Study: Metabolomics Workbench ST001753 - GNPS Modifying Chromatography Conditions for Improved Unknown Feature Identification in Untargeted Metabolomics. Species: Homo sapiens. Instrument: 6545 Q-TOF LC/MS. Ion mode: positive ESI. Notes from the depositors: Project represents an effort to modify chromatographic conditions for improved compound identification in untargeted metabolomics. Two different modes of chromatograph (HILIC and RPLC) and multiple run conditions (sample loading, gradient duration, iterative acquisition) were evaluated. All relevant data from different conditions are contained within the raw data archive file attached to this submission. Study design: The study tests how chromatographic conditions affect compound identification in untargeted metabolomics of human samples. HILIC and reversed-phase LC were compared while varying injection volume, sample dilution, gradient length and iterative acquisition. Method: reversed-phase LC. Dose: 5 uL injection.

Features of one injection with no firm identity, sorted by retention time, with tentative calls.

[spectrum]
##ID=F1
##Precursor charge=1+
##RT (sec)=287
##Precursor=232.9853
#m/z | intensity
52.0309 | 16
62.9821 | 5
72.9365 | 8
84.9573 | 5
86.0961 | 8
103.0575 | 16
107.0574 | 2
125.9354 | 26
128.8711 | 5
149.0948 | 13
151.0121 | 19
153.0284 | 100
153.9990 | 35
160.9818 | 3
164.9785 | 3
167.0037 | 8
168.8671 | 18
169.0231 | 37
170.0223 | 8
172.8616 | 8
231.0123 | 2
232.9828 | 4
Neutral losses: SO3 to 153.0284.

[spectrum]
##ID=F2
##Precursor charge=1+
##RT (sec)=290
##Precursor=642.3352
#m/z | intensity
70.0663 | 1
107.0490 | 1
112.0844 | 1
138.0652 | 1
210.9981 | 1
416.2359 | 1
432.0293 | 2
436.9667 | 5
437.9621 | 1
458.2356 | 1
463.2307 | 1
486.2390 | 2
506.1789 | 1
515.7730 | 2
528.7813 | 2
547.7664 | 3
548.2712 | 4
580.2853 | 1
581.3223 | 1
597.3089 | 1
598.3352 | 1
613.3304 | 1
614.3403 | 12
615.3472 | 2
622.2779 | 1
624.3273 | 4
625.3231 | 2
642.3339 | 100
Neutral losses: CO to 614.3403. Small ions: 138.0652 C6H8N3O+, 107.0490 C7H7O+.

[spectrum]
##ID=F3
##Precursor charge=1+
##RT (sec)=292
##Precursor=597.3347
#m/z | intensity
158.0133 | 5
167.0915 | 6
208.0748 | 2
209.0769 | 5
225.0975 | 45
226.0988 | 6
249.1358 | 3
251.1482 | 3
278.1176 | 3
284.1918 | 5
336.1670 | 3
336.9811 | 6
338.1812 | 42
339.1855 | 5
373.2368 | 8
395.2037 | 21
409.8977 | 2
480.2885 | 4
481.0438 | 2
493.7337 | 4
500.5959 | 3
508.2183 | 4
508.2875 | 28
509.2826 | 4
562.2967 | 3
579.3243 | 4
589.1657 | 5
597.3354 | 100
C26H45N8O8+; most likely C26H44N8O8 as [M+H]+. No structure assigned.
Assigned peaks: 597.3354 C26H45N8O8+ (precursor); 579.3243 C26H43N8O7+ (H2O lost); 562.2967 C26H40N7O7+ (H2O + NH3 lost); 509.2826 C22H37N8O6+ (C4H8O2 lost); 508.2875 C23H38N7O6+ (C3H7NO2 lost); 395.2037 C17H27N6O5+; 336.1670 C15H22N5O4+; 284.1918 C9H26N5O5+; 278.1176 C18H16NO2+; 251.1482 C11H23O6+; 208.0748 C14H10NO+

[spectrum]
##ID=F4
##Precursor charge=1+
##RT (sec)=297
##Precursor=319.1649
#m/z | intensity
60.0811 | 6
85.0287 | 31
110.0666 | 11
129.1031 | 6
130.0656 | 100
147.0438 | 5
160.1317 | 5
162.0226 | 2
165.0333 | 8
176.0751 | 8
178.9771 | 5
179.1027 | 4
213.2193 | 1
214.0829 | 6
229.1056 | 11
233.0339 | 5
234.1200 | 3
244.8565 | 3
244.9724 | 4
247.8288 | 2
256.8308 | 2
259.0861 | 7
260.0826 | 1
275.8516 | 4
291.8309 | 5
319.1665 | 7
C17H23N2O4+; most likely C17H22N2O4 as [M+H]+. No structure assigned.
Assigned peaks: 319.1665 C17H23N2O4+ (precursor); 147.0438 C9H7O2+; 130.0656 C9H8N+; 85.0287 C4H5O2+; 60.0811 C3H10N+
Possible structures for C17H22N2O4 [M+H]+ (probability): C[N+](C)(C)CC(CC(=O)[O-])OC(=O)Cc1c[nH]c2ccccc12 0.21; C[N+](C)(C)CC(CC(=O)[O-])OC(=O)Cn1ccc2ccccc21 (in silico) 0.05; not listed 0.74

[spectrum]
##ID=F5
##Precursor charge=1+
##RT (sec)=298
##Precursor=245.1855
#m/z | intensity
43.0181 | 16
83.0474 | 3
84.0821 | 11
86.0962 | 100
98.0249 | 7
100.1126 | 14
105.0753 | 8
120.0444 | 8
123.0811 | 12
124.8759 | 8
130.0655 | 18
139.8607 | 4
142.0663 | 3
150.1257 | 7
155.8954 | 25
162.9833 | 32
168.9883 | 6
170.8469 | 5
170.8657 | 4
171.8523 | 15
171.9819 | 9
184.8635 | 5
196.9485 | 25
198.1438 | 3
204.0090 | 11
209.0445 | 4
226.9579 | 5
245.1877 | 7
C12H25N2O3+; most likely C12H24N2O3 as [M+H]+. No structure assigned. Likely class: Carboxylic acids and derivatives.
Assigned peaks: 245.1877 C12H25N2O3+ (precursor); 130.0655 C9H8N+; 123.0811 C8H11O+; 120.0444 C7H6NO+; 100.1126 C6H14N+; 86.0962 C5H12N+; 43.0181 C2H3O+

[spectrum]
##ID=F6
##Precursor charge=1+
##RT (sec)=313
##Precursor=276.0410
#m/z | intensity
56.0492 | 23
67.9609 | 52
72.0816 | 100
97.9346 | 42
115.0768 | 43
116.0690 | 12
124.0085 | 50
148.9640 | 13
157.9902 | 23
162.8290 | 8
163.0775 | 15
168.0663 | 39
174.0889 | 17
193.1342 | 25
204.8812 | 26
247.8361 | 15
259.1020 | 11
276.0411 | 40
Composition C10H11N3NaO3S+; not identified further. This ion alone may not settle the call.

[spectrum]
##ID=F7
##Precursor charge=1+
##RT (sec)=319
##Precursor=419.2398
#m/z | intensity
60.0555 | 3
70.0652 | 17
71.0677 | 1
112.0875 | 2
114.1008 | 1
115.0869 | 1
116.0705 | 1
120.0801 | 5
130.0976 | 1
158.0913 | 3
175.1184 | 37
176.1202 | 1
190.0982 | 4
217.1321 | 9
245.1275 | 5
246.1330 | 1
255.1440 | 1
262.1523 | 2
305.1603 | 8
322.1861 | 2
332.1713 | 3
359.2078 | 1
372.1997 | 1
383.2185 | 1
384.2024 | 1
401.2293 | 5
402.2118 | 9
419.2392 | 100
Likely prolylphenylalanylarginine, NC(N)=NCCCC(NC(=O)C(Cc1ccccc1)NC(=O)C1CCCN1)C(=O)O or a close isomer (C20H30N6O4, [M+H]+).
Assigned peaks: 419.2392 C20H31N6O4+ (precursor); 402.2118 C20H28N5O4+ (NH3 lost); 401.2293 C20H29N6O3+ (H2O lost); 332.1713 C16H22N5O3+ (C4H9NO lost); 322.1861 C15H24N5O3+ (C5H7NO lost); 305.1603 C15H21N4O3+; 245.1275 C14H17N2O2+; 175.1184 C6H15N4O2+; 158.0913 C6H12N3O2+; 120.0801 C8H10N+; 112.0875 C5H10N3+; 70.0652 C4H8N+
Possible structures for C20H30N6O4 [M+H]+ (probability): prolylphenylalanylarginine, NC(N)=NCCCC(NC(=O)C(Cc1ccccc1)NC(=O)C1CCCN1)C(=O)O 0.76; not listed 0.24

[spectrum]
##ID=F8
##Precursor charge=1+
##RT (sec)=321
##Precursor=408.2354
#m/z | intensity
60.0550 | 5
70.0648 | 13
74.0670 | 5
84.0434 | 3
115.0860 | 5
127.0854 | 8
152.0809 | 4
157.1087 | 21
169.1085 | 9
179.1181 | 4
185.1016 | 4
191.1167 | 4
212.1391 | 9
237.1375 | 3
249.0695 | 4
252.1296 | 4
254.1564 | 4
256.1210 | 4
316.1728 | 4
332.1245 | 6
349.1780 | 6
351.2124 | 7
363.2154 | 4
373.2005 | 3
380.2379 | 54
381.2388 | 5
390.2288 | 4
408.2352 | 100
Small ions: 152.0809 C7H10N3O+, 115.0860 C5H11N2O+, 70.0648 C4H8N+. Possible markers: 70.0648 (proline immonium).

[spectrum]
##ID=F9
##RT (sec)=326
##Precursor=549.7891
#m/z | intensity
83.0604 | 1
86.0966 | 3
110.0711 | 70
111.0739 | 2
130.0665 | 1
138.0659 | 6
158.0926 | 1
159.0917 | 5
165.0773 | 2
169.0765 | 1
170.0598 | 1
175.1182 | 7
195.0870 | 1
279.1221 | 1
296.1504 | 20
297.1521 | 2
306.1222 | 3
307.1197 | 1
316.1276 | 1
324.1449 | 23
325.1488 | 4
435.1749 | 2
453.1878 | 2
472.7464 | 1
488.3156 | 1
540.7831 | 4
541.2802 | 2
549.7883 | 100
Small ions: 159.0917 C10H11N2+, 138.0659 C6H8N3O+, 110.0711 C5H8N3+. Possible markers: 110.0711 (histidine immonium).

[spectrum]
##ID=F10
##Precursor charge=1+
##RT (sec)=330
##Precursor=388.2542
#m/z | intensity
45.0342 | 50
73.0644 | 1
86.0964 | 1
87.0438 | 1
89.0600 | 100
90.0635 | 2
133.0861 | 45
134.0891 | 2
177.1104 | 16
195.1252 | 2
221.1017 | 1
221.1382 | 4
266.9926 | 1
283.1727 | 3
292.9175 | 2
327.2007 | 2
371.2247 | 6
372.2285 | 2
[M+NH4]+ of C16H34O9, probably Octaethylene glycol, OCCOCCOCCOCCOCCOCCOCCOCCO.
Assigned peaks: 133.0861 C6H13O3+ (*CCOCCOCCO); 89.0600 C4H9O2+ (*CCOCCO); 45.0342 C2H5O+
Possible structures for C16H34O9 [M+NH4]+ (probability): Octaethylene glycol, OCCOCCOCCOCCOCCOCCOCCOCCO 0.87; not listed 0.13

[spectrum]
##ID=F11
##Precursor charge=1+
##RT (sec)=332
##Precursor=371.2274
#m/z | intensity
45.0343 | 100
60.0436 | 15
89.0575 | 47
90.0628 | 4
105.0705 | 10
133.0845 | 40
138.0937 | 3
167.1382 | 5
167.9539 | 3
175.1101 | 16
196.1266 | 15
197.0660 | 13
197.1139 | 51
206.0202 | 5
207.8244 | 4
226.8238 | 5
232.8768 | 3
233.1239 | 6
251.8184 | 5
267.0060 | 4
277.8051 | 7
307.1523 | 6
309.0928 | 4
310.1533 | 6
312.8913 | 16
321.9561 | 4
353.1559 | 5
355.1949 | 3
Composition C16H35O9+; not identified further. This ion alone may not settle the call.

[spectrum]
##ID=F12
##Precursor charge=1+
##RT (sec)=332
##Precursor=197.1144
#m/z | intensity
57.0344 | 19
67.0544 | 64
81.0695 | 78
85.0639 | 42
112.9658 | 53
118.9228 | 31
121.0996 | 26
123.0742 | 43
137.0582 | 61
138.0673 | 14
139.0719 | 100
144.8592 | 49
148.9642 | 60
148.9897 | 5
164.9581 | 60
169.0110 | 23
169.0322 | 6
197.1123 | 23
No confident match or formula.

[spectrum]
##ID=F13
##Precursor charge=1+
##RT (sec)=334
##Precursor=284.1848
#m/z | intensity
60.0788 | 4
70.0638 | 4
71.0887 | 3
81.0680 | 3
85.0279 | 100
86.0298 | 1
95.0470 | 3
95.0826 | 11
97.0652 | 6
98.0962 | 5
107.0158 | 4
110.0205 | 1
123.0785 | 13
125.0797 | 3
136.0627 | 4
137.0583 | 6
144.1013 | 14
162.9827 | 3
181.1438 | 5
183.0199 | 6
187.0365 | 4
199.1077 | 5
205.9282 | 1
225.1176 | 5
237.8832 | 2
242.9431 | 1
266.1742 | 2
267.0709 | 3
Ranked ion formulas (unconfirmed): C15H26NO4+ 0.71. If right, neutral C15H25NO4, [M+H]+. Assuming C15H26NO4+: assigned ions: 144.1013 C7H14NO2+, 98.0962 C6H12N+, 97.0652 C6H9O+, 85.0279 C4H5O2+.

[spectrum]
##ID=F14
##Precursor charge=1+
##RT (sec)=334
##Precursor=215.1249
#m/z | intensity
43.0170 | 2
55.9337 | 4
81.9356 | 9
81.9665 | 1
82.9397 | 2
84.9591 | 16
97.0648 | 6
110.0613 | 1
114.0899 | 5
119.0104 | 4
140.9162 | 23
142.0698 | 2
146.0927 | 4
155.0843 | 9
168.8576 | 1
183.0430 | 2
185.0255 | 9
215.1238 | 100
Small ions: 43.0170 C2H3O+.

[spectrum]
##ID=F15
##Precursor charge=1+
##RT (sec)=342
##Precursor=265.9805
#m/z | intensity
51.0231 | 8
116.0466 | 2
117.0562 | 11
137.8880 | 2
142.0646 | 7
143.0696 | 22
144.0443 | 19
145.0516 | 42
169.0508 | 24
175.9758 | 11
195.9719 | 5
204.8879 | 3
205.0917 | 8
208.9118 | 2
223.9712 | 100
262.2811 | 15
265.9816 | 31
Ranked ion formulas (unconfirmed): C11H9BrNO2+ 0.75. If right, neutral C11H8BrNO2, [M+H]+. Assuming C11H9BrNO2+: main product ions: 223.9712 C9H7BrNO+, 144.0443 C9H6NO+, 142.0646 C10H8N+, 51.0231 C4H3+.
